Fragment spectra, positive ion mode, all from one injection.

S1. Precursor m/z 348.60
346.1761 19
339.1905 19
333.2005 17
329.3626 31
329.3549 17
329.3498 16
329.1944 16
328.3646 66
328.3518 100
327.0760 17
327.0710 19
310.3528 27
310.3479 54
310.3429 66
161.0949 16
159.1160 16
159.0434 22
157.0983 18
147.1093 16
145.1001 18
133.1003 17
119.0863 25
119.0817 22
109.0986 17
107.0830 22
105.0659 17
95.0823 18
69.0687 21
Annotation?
Fragments with one fitting formula: 119.0817 C4H11N2O2+, 105.0659 C3H9N2O2+. Retention time: 27.2 min.

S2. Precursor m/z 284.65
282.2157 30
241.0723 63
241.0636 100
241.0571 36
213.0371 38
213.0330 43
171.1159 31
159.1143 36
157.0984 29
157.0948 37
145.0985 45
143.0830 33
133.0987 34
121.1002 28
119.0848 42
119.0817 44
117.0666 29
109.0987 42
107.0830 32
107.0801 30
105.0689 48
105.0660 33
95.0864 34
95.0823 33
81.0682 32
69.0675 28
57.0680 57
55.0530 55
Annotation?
Unassigned. Retention time: 27.2 min.

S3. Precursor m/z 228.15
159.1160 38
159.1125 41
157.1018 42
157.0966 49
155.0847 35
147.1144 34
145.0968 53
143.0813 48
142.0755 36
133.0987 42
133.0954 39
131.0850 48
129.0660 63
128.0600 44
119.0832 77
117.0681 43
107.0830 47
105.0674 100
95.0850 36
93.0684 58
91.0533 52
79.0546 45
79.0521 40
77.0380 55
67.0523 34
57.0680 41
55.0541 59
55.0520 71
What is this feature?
Fragments with one fitting formula: 79.0546 C6H7+, 55.0541 C4H7+. Retention time: 27.2 min.

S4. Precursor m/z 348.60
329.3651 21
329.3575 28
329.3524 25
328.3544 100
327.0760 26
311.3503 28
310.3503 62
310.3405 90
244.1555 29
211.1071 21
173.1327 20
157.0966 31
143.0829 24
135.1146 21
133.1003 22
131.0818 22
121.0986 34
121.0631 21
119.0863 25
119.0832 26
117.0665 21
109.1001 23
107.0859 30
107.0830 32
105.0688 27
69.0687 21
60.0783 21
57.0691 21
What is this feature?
Fragments with one fitting formula: 107.0859 C8H11+. Retention time: 27.2 min.

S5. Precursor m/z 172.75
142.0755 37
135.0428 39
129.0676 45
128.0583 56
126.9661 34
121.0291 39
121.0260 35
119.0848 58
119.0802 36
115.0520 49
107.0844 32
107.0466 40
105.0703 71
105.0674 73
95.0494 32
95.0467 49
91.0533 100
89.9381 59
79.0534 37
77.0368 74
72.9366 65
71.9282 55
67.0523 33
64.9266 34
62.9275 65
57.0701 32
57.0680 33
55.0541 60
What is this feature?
No annotation. Retention time: 27.2 min.

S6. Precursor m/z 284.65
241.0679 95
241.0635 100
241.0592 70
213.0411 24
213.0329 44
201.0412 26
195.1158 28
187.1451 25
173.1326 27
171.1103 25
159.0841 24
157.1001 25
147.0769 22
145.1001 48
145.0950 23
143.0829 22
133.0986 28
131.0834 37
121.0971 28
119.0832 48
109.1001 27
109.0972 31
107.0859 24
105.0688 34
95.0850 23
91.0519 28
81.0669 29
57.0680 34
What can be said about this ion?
Not annotated. Retention time: 27.2 min.

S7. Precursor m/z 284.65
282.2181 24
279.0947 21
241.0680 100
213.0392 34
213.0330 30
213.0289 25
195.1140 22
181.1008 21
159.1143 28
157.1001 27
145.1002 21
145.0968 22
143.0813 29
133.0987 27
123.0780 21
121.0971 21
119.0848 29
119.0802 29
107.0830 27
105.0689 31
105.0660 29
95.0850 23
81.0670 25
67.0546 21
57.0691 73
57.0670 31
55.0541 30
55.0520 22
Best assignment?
Fragments with one fitting formula: 67.0546 C5H7+, 55.0541 C4H7+. Retention time: 27.2 min.

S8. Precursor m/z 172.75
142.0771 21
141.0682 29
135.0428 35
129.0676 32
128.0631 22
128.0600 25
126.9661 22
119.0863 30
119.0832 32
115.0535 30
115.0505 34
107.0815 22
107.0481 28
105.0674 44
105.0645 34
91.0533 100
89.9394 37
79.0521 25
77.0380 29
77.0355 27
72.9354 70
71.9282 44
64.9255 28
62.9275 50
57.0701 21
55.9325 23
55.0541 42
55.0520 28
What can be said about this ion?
Unassigned. Retention time: 27.2 min.

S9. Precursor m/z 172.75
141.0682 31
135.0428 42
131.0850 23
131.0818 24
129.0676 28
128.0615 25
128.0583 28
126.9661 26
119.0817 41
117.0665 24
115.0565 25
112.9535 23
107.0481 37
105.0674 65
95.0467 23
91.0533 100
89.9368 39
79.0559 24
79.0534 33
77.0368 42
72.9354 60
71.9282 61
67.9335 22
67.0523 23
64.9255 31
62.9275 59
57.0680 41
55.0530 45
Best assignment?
No annotation. Retention time: 27.2 min.

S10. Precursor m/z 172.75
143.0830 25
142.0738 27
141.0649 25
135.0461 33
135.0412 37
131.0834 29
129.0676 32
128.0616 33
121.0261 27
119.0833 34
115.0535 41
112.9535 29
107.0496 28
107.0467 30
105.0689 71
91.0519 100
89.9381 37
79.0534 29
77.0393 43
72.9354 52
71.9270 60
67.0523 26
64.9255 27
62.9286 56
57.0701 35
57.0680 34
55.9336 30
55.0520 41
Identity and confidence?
No confident match or formula. Retention time: 27.2 min.

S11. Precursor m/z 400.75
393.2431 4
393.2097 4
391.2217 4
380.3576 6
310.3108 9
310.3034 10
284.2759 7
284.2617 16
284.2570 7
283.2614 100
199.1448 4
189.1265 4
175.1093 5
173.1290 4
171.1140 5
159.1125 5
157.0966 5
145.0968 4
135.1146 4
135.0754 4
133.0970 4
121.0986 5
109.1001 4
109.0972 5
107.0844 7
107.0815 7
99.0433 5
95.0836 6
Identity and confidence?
Fragments with one fitting formula: 159.1125 C7H15N2O2+, 107.0815 C3H11N2O2+. Retention time: 27.2 min.

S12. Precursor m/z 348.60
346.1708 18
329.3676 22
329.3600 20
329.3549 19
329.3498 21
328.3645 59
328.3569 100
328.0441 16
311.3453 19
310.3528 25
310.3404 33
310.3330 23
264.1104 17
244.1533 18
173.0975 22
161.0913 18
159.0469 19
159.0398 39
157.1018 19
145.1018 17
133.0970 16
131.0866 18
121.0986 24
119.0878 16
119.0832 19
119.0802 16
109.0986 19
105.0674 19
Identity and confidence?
No annotation. Retention time: 27.2 min.

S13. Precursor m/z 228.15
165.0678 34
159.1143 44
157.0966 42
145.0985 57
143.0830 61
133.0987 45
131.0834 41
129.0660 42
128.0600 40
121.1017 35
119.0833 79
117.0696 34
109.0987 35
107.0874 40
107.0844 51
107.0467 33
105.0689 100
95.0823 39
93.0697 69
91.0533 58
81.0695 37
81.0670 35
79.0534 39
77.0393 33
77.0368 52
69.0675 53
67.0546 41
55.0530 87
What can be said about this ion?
Fragments with one fitting formula: 121.1017 C9H13+, 117.0696 C9H9+, 93.0697 C7H9+, 81.0695 C6H9+, 67.0546 C5H7+. Retention time: 27.2 min.

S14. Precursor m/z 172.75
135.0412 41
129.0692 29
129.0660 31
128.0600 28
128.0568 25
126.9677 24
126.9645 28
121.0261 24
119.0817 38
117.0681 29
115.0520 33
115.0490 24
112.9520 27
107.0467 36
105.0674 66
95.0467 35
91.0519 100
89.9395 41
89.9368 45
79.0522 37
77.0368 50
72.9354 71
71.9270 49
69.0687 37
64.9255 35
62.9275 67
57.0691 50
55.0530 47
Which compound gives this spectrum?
Unassigned. Retention time: 27.2 min.

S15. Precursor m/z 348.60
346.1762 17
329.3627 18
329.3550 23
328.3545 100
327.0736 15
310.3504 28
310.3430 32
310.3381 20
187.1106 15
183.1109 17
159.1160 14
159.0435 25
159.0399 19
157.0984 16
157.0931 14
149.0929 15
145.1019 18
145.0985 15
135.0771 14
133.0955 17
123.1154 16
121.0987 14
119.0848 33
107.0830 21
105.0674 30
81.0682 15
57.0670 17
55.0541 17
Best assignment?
Fragments with one fitting formula: 55.0541 C4H7+. Retention time: 27.2 min.

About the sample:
Organism listed for the study: Water
Preparation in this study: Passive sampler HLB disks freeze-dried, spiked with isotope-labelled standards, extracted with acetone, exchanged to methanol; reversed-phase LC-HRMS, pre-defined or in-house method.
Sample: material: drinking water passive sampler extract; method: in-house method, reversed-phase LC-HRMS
Tags: Network
